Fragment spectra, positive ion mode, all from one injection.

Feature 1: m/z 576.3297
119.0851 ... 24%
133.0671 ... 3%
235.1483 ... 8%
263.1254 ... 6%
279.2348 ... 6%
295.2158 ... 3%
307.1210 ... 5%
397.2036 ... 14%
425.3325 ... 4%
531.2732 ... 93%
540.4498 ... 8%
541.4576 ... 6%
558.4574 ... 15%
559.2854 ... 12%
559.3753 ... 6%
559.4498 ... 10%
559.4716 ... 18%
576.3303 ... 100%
Mass differences fit C2H7N to 531.2732. Small ions: 119.0851 C9H11+. No confident formula. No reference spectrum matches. RT = 3.5 min

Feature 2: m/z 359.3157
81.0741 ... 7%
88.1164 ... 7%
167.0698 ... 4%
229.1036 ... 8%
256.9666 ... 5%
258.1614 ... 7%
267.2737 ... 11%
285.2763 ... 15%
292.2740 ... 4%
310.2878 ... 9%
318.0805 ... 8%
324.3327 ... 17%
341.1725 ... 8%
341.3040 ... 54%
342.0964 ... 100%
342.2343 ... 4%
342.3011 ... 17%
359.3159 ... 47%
Tentative composition C21H43O4+. RT = 3.7 min

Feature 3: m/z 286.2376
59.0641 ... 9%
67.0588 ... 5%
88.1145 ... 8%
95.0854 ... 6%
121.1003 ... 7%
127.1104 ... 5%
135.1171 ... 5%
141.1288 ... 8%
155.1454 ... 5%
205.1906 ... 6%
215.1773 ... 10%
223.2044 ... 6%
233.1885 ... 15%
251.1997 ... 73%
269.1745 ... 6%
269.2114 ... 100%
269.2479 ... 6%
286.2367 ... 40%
Mass differences fit NH3 to 269.2114. Tentative formulas, best first: C16H32NO3+ (44% of fragment height). The first would be C16H31NO3 as [M+H]+. If C16H32NO3+: assigned ions: 269.2114 C16H29O3+, 251.1997 C16H27O2+, 223.2044 C15H27O+, 135.1171 C10H15+, 121.1003 C9H13+, 95.0854 C7H11+. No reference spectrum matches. RT = 3.4 min

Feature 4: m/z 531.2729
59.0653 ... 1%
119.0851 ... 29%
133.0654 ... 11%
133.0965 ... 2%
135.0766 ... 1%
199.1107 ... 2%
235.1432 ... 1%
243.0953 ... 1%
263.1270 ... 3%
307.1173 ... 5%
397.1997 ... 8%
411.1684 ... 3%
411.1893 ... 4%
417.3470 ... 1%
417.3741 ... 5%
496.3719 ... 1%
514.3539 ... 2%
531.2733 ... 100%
Small ions: 133.0965 C5H13N2O2+, 119.0851 C9H11+. No confident formula. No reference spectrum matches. RT = 3.5 min

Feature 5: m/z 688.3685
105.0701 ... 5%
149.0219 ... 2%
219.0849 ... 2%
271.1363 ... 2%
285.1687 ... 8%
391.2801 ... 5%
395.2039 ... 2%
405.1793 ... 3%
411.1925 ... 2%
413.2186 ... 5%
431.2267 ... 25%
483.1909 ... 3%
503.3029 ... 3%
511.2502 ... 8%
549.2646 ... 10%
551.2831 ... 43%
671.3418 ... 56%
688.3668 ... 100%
Mass differences fit NH3 to 671.3418. Small ions: 105.0701 C8H9+. Tentative formulas, best first: C41H49F3N3O3+ (97% of fragment height). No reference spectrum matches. RT = 3.6 min

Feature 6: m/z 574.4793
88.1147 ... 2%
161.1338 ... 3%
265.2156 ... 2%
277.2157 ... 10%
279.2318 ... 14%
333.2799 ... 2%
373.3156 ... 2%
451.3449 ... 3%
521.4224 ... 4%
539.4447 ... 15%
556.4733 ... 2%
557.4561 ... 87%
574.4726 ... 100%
Mass differences fit NH3 to 557.4561, H2O + NH3 to 539.4447. Tentative formulas, best first: C34H65NNaO4+ (71% of fragment height). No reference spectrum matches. RT = 3.8 min

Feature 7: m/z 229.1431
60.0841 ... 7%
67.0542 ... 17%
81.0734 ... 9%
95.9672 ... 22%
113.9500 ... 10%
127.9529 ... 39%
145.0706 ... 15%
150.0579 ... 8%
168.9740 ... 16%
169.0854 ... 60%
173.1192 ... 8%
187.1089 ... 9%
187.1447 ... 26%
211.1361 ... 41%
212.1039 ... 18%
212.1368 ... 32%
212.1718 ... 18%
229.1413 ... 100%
Small ions: 67.0542 C5H7+. No confident formula. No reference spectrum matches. RT = 3.4 min

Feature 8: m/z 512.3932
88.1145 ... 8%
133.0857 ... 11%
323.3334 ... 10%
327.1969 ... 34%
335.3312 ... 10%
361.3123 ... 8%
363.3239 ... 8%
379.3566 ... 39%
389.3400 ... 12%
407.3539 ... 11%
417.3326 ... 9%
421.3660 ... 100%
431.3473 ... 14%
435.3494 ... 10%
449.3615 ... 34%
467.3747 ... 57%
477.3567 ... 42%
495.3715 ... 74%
Tentative composition C29H54NO6+. Confidence 0.65. RT = 3.8 min.
Annotated peaks: 335.3312 C23H43O+ loss of C6H11NO5; 363.3239 C24H43O2+ loss of C5H11NO4; 379.3566 C25H47O2+ loss of C4H7NO4; 389.3400 C26H45O2+ loss of C3H9NO4; 407.3539 C26H47O3+ loss of C3H7NO3; 421.3660 C27H49O3+ loss of C2H5NO3; 435.3494 C27H47O4+ loss of C2H7NO2; 449.3615 C28H49O4+ loss of CH5NO2; 467.3747 C28H51O5+ loss of CH3NO; 477.3567 C29H49O5+ loss of H2O + NH3

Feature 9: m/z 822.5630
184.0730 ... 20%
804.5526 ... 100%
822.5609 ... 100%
Probably PC 38:6;O, C46H80NO9P, as [M+H]+. Confidence 0.82. RT = 3.9 min.
Annotated peaks: 184.0730 C5H15NO4P+; 804.5526 C46H79NO8P+ loss of H2O; 822.5609 C46H81NO9P+ (precursor)

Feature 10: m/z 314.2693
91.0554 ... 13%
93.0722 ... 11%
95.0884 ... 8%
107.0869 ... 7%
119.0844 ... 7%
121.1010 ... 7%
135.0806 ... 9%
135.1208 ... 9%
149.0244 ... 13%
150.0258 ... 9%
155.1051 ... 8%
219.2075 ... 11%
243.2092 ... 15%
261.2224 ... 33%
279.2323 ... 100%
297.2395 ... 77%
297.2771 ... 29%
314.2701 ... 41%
Mass differences fit H2O + NH3 to 279.2323. No confident formula. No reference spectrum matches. RT = 3.4 min

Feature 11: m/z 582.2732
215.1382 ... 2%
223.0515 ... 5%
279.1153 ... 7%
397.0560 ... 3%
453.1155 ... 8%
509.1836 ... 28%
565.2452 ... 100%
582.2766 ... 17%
Tentative composition C29H46NO7P2+. Confidence 0.59. RT = 3.5 min.
Annotated peaks: 223.0515 C11H12O3P+; 509.1836 C25H35O7P2+ loss of C4H11N; 565.2452 C29H43O7P2+ loss of NH3; 582.2766 C29H46NO7P2+ (precursor)

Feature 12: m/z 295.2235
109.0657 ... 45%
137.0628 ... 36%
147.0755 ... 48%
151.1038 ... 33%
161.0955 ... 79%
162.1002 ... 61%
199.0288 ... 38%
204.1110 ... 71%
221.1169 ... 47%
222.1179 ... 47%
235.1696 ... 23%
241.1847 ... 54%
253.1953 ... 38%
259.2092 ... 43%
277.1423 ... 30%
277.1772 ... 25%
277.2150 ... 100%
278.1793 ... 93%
Mass differences fit H2O to 277.2150. No confident formula. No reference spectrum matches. RT = 3.5 min

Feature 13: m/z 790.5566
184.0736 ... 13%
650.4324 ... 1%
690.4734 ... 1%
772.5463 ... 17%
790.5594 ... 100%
Tentative composition C42H81NO10P+. Likely class: Glycerophospholipids. Confidence 0.90. RT = 3.5 min.
Annotated peaks: 184.0736 C5H15NO4P+; 690.4734 C36H69NO9P+ loss of C6H12O; 772.5463 C42H79NO9P+ loss of H2O; 790.5594 C42H81NO10P+ (precursor)

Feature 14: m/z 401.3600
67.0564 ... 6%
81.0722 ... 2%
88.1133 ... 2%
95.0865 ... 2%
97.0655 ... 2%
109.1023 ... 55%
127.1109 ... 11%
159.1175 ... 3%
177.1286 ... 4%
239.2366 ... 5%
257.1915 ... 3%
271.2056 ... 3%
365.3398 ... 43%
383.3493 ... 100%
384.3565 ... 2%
Mass differences fit H2O to 383.3493, 2 H2O to 365.3398. No confident formula. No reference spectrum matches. RT = 3.6 min

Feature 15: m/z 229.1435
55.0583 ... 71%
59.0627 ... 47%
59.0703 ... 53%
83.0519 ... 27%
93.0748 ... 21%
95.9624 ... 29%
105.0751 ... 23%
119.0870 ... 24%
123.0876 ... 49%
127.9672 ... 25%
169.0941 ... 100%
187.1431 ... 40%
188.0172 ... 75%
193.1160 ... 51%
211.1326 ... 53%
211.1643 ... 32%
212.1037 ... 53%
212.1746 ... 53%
Tentative composition C12H21O4+. The call may need more than this one scan. RT = 3.9 min

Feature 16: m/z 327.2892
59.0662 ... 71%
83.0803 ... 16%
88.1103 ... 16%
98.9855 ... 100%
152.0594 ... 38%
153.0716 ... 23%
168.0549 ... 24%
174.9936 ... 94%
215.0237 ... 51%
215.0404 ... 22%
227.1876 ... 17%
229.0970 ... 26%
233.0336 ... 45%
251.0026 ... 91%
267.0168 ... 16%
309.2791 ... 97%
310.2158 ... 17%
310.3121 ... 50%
Mass differences fit H2O to 309.2791. No confident formula. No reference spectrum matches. RT = 3.7 min

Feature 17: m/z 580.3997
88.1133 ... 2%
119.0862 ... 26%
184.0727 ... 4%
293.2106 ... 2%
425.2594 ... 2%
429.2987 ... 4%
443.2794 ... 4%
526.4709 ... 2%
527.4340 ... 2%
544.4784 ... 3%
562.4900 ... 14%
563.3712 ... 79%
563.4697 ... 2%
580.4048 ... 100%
Tentative formulas, best first: C36H54NO5+ (59% of fragment height). The first would be C36H50O5 as [M+NH4]+. If C36H54NO5+: fragments: 563.3712 C36H51O5+, 443.2794 C27H39O5+, 429.2987 C27H41O4+, 119.0862 C9H11+. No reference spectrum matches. RT = 3.9 min

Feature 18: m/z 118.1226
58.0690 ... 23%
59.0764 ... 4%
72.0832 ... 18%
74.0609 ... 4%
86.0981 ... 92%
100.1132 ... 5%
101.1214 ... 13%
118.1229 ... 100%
Tentative composition C6H16NO+. The call may need more than this one scan. Some main peaks are unassigned, so the spectrum may be mixed. RT = 3.8 min

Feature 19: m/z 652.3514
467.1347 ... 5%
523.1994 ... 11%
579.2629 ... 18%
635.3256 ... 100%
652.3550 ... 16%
Tentative composition C34H56NO7P2+. Confidence 0.57. RT = 3.7 min.
Annotated peaks: 523.1994 C26H37O7P2+ loss of C8H19N; 579.2629 C30H45O7P2+ loss of C4H11N; 635.3256 C34H53O7P2+ loss of NH3; 652.3550 C34H56NO7P2+ (precursor)

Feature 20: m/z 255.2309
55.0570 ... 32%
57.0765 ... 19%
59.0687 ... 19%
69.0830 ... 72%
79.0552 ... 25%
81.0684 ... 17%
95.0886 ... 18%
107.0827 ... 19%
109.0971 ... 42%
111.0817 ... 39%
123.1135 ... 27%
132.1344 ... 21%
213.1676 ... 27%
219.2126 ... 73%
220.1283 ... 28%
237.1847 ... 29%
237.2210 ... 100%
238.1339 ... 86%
Composition C16H31O2+; not identified further. RT = 3.5 min

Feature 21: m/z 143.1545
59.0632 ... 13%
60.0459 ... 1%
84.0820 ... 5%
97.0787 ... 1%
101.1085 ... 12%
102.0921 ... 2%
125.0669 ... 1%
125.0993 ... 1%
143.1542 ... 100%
Tentative composition C8H19N2+. The call may need more than this one scan. RT = 3.4 min

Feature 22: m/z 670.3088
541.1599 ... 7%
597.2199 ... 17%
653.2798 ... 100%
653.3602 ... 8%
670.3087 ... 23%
Tentative formulas, best first: C50H40NO+ (87% of fragment height). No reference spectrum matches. RT = 3.7 min

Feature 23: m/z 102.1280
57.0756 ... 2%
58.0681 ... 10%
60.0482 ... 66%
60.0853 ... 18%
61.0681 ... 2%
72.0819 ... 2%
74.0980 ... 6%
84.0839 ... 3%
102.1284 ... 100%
Tentative composition C6H16N+. RT = 3.9 min

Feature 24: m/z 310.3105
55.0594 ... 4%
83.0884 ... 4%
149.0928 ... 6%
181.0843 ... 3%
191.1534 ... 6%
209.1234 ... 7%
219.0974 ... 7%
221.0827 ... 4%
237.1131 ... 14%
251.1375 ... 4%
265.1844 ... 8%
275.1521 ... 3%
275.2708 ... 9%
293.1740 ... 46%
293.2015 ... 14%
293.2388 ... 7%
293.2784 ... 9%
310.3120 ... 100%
No confident formula. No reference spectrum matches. RT = 3.6 min

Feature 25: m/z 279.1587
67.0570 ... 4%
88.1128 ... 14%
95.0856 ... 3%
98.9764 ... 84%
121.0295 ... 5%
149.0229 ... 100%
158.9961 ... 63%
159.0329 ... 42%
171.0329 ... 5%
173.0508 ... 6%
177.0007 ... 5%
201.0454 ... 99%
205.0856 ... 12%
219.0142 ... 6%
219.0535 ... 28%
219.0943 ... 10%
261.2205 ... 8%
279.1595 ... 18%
Reads as calcium adduct ion (CaC10H27N2O4+). Confidence 0.73. RT = 3.8 min

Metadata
Run type: pooled QC
Study: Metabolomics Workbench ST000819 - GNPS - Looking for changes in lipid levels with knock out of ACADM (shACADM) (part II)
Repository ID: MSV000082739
